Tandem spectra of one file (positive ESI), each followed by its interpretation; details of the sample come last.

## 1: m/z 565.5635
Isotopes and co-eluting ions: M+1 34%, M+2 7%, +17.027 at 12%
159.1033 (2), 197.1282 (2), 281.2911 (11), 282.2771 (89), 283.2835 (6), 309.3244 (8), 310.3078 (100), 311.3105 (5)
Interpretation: [M+H]+ of C36H72N2O2; probably N-[2-(hexadecanoylamino)ethyl]octadecanamide, CCCCCCCCCCCCCCCCCC(=O)NCCNC(=O)CCCCCCCCCCCCCCC or a near isomer. Class: Fatty Acyls. It comes off at 11.6 min. Collision energy 43.
Candidates for C36H72N2O2 [M+H]+, with the chance of each: N-[2-(hexadecanoylamino)ethyl]octadecanamide, CCCCCCCCCCCCCCCCCC(=O)NCCNC(=O)CCCCCCCCCCCCCCC 73%; none of these 27%
Peak formulas, by exact mass: 310.3078 = C20H40NO+; 309.3244 = C20H41N2+; 282.2771 = C18H36NO+

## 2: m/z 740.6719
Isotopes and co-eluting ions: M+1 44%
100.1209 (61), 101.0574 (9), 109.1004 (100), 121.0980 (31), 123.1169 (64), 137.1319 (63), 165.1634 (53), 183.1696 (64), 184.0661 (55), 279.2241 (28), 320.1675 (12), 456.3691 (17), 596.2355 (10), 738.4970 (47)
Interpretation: C45H90NO6+; most likely C45H86O6 as [M+NH4]+. No structure assigned. It comes off at 11.6 min. Collision energy 57.

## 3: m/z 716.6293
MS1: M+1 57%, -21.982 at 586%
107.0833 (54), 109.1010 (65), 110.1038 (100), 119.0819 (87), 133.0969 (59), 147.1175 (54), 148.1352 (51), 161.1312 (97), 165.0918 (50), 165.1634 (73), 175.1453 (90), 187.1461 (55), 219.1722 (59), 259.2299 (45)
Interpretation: Low-mass fragments fit 161.1312 C12H17+, 133.0969 C5H13N2O2+, 109.1010 C8H13+. Formula: undetermined. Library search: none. It comes off at 11.7 min. Collision energy 55.

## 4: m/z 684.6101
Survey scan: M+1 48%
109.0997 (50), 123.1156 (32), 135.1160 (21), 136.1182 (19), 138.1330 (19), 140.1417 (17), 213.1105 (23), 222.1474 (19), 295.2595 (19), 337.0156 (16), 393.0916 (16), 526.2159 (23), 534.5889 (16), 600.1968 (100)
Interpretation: Ion formula probably C41H82NO6+. Much of the strong signal is not assigned to this ion. It comes off at 11.7 min. Collision energy 52.3.

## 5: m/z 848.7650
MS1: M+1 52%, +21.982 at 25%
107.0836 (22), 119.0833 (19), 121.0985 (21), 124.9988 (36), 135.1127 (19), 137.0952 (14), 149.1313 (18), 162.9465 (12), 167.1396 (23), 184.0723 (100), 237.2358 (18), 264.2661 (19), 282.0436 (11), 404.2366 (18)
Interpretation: Low-mass fragments fit 149.1313 C11H17+, 137.0952 C9H13O+. Formula: undetermined. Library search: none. It comes off at 11.7 min. Collision energy 65.

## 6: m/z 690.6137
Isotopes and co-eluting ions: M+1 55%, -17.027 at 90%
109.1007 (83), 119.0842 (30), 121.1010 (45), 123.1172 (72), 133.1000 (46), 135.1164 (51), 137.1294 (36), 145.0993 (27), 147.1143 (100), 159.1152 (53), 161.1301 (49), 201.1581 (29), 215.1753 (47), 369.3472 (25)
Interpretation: Low-mass fragments fit 159.1152 C12H15+, 135.1164 C10H15+, 133.1000 C10H13+, 121.1010 C9H13+, 119.0842 C9H11+, 109.1007 C8H13+. Formula: undetermined. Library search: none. It comes off at 11.8 min. Collision energy 53.

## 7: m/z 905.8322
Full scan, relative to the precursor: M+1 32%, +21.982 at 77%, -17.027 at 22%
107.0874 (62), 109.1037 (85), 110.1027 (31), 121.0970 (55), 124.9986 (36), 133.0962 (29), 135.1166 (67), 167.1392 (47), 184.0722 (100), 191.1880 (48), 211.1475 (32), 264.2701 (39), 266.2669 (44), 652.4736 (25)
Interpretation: Low-mass fragments fit 133.0962 C5H13N2O2+, 121.0970 C4H13N2O2+. Formula: undetermined. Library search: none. It comes off at 11.8 min. Collision energy 70.

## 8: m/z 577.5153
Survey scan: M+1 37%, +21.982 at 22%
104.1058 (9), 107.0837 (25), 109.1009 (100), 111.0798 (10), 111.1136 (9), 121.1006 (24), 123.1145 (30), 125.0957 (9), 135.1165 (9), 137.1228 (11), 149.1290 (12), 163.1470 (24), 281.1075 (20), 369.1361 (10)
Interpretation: Ion formula probably C37H69O4+. It comes off at 11.9 min. Collision energy 44.
Peak formulas, by exact mass: 163.1470 = C12H19+; 135.1165 = C10H15+; 125.0957 = C8H13O+; 121.1006 = C9H13+; 111.0798 = C7H11O+; 109.1009 = C8H13+

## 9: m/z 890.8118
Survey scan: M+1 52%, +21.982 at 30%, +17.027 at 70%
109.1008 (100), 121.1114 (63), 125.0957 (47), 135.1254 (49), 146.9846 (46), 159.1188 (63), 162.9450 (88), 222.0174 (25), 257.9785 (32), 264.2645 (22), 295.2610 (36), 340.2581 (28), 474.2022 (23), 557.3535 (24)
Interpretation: Ion formula probably C56H108NO6+. Much of the strong signal is not assigned to this ion. It comes off at 11.9 min. Collision energy 68.8.

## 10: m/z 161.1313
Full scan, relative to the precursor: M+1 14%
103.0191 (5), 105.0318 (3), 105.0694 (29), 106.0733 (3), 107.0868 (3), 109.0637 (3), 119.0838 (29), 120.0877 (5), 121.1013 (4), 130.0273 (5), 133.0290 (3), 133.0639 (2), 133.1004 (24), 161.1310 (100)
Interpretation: Ion formula probably C12H17+. The call may need more than this one scan. It comes off at 11.9 min. Collision energy 10.
Peak formulas, by exact mass: 161.1310 = C12H17+ (precursor); 133.1004 = C10H13+ (loss of C2H4); 121.1013 = C9H13+ (loss of C3H4); 119.0838 = C9H11+ (loss of C3H6); 105.0694 = C8H9+ (loss of C4H8)

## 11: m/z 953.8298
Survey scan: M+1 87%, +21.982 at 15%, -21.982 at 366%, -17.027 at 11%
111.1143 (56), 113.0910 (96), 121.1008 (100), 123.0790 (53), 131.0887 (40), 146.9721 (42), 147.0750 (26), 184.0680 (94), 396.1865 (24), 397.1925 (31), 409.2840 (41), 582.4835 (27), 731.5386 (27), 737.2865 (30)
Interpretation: Low-mass fragments fit 147.0750 C5H11N2O3+, 121.1008 C9H13+. Formula: undetermined. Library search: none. It comes off at 11.9 min. Collision energy 74.

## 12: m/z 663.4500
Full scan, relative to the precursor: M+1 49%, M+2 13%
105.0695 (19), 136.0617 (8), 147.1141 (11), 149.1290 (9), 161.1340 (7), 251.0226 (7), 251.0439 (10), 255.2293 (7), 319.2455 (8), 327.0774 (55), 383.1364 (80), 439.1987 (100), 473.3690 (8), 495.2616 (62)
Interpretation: Ion formula probably C42H64O4P+. The call may need more than this one scan. Much of the strong signal is not assigned to this ion. It comes off at 11.9 min. Collision energy 51.

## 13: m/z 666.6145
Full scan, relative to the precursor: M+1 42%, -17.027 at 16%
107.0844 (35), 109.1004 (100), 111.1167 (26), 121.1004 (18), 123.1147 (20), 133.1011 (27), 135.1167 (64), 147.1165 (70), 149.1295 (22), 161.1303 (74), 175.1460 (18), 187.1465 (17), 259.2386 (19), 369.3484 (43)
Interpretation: Likely the lipid CE 18:2 (C45H76O2, [M+NH4]+). It comes off at 12.0 min. Collision energy 51.
Peak formulas, by exact mass: 369.3484 = C27H45+; 187.1465 = C14H19+; 147.1165 = C11H15+; 135.1167 = C10H15+; 133.1011 = C10H13+; 121.1004 = C9H13+; 111.1167 = C8H15+; 109.1004 = C8H13+; 107.0844 = C8H11+

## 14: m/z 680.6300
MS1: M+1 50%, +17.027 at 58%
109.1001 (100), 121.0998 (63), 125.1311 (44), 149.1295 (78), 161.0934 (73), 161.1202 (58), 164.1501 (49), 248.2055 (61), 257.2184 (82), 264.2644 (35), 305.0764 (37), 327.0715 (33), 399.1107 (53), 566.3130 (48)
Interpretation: Ion formula probably C46H82NO2+. Much of the strong signal is not assigned to this ion. It comes off at 12.0 min. Collision energy 52.

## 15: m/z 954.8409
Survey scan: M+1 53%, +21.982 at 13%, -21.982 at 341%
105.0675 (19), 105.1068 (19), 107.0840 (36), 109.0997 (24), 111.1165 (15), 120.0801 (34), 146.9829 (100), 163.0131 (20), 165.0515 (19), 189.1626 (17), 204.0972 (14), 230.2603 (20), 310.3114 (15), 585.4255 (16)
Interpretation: Ion formula probably C61H112NO6+. Much of the strong signal is not assigned to this ion. It comes off at 12.0 min. Collision energy 74.

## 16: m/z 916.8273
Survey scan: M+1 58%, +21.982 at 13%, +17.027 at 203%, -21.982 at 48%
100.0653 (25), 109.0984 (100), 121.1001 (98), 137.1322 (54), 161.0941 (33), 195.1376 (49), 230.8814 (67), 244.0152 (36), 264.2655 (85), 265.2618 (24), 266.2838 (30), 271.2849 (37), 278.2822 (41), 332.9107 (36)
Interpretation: Ion formula C58H110NO6+; adduct and structure open. Much of the strong signal is not assigned to this ion. It comes off at 12.0 min. Collision energy 71.

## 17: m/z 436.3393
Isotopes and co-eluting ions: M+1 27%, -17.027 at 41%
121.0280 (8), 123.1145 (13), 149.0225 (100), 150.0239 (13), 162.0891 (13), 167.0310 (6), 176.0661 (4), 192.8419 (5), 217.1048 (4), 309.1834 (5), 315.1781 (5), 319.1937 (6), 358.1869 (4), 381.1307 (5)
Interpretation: Ion formula probably C26H46NO4+. It comes off at 12.1 min. Collision energy 32.
Candidates for C26H42O4 [M+NH4]+, with the chance of each: Dinonyl phthalate, CCCCCCCCCOC(=O)c1ccccc1C(=O)OCCCCCCCCC 9%; Octyl decyl phthalate, CCCCCCCCCCOC(=O)c1ccccc1C(=O)OCCCCCCCC 4%; none of these 87%
Peak formulas, by exact mass: 149.0225 = C8H5O3+; 121.0280 = C7H5O2+

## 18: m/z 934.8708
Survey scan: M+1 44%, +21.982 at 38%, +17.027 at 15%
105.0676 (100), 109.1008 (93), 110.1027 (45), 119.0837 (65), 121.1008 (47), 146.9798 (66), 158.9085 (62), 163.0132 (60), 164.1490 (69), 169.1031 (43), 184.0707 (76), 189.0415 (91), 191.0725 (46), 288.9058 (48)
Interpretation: Low-mass fragments fit 121.1008 C9H13+, 109.1008 C8H13+. Formula: undetermined. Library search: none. It comes off at 12.1 min. Collision energy 72.

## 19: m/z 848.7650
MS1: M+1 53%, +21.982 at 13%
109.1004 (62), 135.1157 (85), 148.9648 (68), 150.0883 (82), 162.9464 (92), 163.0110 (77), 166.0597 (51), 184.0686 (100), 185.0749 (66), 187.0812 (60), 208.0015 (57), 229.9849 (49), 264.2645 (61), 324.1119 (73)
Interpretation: Low-mass fragments fit 135.1157 C10H15+, 109.1004 C8H13+. Formula: undetermined. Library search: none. It comes off at 12.1 min. Collision energy 65.

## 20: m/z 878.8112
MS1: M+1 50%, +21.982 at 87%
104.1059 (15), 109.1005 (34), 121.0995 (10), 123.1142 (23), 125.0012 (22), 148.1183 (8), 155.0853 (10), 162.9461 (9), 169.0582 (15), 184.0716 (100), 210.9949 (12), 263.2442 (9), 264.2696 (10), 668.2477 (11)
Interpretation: Low-mass fragments fit 109.1005 C8H13+, 104.1059 C5H14NO+. Formula: undetermined. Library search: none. It comes off at 12.2 min. Collision energy 68.

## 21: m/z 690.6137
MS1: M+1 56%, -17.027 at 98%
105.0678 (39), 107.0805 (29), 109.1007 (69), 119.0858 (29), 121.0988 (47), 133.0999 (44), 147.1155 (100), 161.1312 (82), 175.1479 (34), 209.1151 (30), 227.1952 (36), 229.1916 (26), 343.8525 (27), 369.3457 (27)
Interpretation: Low-mass fragments fit 161.1312 C12H17+, 147.1155 C11H15+, 133.0999 C10H13+, 109.1007 C8H13+, 107.0805 C3H11N2O2+. Ranked ion formulas (unconfirmed): C40H85NO5P+ (42% of fragment height). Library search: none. It comes off at 12.2 min. Collision energy 53.

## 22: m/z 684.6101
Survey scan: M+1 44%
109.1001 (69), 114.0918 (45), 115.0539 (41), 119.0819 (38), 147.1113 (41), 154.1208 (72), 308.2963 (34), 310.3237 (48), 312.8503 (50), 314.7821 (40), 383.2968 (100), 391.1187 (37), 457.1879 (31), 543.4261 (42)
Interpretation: Low-mass fragments fit 147.1113 C6H15N2O2+, 115.0539 C9H7+, 109.1001 C8H13+. Formula: undetermined. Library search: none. It comes off at 12.4 min. Collision energy 52.3.

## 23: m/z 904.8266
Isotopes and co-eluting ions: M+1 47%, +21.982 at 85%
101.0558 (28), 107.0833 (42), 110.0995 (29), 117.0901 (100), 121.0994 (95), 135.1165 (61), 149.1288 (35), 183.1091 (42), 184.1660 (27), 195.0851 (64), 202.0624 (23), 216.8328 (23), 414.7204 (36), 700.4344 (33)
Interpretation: Low-mass fragments fit 135.1165 C10H15+, 117.0901 C6H13O2+. Formula: undetermined. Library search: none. It comes off at 12.6 min. Collision energy 70.

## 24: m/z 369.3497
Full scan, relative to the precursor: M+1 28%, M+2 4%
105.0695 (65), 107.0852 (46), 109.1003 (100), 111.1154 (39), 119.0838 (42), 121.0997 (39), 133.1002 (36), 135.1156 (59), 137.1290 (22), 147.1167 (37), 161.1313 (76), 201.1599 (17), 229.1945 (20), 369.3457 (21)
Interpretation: Ion formula probably C27H45+. Class: Steroids and steroid derivatives. It comes off at 12.8 min. Collision energy 27.
Peak formulas, by exact mass: 369.3457 = C27H45+ (precursor); 229.1945 = C17H25+ (loss of C10H20); 161.1313 = C12H17+; 147.1167 = C11H15+; 135.1156 = C10H15+; 133.1002 = C10H13+; 121.0997 = C9H13+; 119.0838 = C9H11+; 111.1154 = C8H15+; 109.1003 = C8H13+; 107.0852 = C8H11+; 105.0695 = C8H9+

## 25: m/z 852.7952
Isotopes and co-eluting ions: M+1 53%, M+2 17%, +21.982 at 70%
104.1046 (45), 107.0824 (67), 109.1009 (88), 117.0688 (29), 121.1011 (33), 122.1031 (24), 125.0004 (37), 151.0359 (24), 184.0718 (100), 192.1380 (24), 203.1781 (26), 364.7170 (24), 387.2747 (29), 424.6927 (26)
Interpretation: Low-mass fragments fit 117.0688 C9H9+, 109.1009 C8H13+. Formula: undetermined. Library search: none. It comes off at 12.8 min. Collision energy 66.

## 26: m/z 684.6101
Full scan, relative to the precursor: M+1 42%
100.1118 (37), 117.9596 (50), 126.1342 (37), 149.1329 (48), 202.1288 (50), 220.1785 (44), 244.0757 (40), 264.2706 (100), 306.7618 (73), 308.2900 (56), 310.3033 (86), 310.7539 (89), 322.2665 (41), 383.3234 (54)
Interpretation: Low-mass fragments fit 100.1118 C6H14N+. Formula: undetermined. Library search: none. It comes off at 12.8 min. Collision energy 52.3.

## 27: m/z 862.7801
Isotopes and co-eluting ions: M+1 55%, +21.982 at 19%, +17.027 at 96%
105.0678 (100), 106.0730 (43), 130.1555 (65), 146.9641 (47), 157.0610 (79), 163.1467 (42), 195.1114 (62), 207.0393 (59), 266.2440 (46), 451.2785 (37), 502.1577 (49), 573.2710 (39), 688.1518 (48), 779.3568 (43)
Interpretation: Ion formula probably C54H104NO6+. Much of the strong signal is not assigned to this ion. It comes off at 13.0 min. Collision energy 67.

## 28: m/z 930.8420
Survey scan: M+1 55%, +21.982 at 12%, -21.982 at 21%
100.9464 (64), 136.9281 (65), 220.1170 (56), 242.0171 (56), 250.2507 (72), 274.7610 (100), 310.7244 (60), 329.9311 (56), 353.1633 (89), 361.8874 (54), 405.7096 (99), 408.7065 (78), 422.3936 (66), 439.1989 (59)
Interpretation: Ion formula probably C59H112NO6+. Much of the strong signal is not assigned to this ion. It comes off at 13.1 min. Collision energy 72.

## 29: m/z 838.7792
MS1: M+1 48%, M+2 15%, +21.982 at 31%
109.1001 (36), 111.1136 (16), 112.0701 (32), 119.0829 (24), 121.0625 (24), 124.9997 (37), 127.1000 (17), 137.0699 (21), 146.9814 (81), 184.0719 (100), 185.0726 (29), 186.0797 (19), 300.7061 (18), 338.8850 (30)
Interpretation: Low-mass fragments fit 137.0699 C7H9N2O+, 109.1001 C8H13+. Formula: undetermined. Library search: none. It comes off at 13.1 min. Collision energy 65.

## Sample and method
Source: Homo sapiens
MS platform: Agilent 6550 QTOF
Material: follicular fluid
Clinical group: unexplained infertility
Method: RPLC positive mode
Sample: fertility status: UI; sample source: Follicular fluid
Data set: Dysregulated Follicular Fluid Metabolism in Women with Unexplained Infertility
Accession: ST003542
